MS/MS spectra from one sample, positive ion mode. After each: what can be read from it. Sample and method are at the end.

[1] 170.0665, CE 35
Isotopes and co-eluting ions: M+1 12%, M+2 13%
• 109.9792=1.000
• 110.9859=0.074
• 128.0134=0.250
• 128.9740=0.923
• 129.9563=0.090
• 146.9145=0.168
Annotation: Likely magnesium adduct ion: MgC7H11N2Na+. This scan alone may not settle the call. Confidence 0.72. Observed at 4.9 min.

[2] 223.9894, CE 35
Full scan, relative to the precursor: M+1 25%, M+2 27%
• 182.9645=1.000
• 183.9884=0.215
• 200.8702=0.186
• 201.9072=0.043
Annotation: Reads as inorganic or metal-containing ion. This scan alone may not settle the call. Confidence 0.78. Observed at 4.9 min.

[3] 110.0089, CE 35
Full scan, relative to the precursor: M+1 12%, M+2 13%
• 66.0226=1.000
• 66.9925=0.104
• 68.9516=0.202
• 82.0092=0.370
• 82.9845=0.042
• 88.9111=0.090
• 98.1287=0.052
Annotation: Reads as inorganic or metal-containing ion. This scan alone may not settle the call. Confidence 0.78. Observed at 4.9 min.

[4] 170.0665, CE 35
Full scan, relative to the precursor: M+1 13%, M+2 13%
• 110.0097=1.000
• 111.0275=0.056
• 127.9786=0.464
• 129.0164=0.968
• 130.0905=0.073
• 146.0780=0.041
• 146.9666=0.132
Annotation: Likely magnesium adduct ion: MgC7H11N2Na+. This scan alone may not settle the call. Confidence 0.72. Observed at 4.9 min.

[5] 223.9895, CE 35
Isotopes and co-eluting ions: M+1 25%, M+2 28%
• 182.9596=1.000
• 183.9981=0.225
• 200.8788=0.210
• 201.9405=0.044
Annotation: Reads as inorganic or metal-containing ion. Confidence 0.65. Observed at 4.9 min.

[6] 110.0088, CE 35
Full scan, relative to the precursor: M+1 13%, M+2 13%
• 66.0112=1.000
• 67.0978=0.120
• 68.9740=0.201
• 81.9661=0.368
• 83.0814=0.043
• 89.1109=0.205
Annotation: Reads as inorganic or metal-containing ion. This scan alone may not settle the call. Confidence 0.78. Observed at 5.0 min.

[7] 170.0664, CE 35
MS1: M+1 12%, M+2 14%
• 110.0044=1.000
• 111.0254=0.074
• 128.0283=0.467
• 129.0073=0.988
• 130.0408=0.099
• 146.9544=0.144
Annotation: Likely magnesium adduct ion: MgC7H11N2Na+. This scan alone may not settle the call. Confidence 0.72. Observed at 5.0 min.

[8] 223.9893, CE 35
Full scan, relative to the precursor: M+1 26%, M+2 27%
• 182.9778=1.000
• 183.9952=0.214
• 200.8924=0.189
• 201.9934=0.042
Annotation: Reads as inorganic or metal-containing ion. Confidence 0.65. Observed at 5.0 min.

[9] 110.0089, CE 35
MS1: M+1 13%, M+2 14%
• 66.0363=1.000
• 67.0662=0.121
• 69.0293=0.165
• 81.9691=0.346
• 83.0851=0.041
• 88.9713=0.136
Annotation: Reads as inorganic or metal-containing ion. This scan alone may not settle the call. Confidence 0.78. Observed at 5.0 min.

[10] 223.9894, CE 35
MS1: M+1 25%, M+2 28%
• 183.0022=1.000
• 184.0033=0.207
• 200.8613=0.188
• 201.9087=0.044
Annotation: Reads as inorganic or metal-containing ion. This scan alone may not settle the call. Confidence 0.78. Observed at 5.0 min.

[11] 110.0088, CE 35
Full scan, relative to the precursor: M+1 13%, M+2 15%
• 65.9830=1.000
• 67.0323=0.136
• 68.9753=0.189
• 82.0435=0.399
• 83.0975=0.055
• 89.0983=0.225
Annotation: Reads as inorganic or metal-containing ion. Confidence 0.80. Observed at 5.0 min.

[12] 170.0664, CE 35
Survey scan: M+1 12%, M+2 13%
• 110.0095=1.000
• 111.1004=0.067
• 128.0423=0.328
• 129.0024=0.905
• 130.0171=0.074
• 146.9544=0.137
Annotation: Likely magnesium adduct ion: MgC7H11N2Na+. This scan alone may not settle the call. Confidence 0.72. Observed at 5.0 min.

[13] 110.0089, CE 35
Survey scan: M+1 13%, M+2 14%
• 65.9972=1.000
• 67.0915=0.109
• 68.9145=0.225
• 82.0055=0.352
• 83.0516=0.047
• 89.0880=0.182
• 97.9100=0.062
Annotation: Reads as inorganic or metal-containing ion. This scan alone may not settle the call. Confidence 0.78. Observed at 5.0 min.

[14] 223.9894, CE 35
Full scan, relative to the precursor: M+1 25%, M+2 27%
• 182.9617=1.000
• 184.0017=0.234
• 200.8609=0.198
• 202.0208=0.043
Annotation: Reads as inorganic or metal-containing ion. Confidence 0.65. Observed at 5.0 min.

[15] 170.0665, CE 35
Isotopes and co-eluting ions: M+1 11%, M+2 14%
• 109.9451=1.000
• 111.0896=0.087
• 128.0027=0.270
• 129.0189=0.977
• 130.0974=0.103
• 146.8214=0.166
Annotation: Likely magnesium adduct ion: MgC7H11N2Na+. This scan alone may not settle the call. Confidence 0.72. Observed at 5.0 min.

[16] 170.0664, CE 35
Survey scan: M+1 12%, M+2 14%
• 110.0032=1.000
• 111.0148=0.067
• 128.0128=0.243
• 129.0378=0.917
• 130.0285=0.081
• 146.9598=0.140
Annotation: Likely magnesium adduct ion: MgC7H11N2Na+. This scan alone may not settle the call. Confidence 0.72. Observed at 5.1 min.

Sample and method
Listed for the study as a whole: Jatropha curcas, blank sample
Acquired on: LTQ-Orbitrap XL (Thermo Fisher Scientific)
Run details: organism: Jatropha curcas; tissue: fruit; isolate: KDRI2022_SE15_JC0001; dev stage: stage 1 (female flower-buds)
Dataset: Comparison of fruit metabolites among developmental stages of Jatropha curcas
